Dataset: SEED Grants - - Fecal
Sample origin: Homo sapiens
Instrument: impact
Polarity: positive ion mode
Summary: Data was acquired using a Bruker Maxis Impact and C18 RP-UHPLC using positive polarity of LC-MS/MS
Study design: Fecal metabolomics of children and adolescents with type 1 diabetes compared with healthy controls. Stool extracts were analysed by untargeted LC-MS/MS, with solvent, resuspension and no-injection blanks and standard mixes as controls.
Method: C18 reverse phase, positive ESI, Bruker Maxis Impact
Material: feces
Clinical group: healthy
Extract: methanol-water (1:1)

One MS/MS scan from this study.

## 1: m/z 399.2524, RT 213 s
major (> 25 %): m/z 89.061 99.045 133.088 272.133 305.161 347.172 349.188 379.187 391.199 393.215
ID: Tentative composition C18H40O7P+. Much of the strong signal is not assigned to this ion.
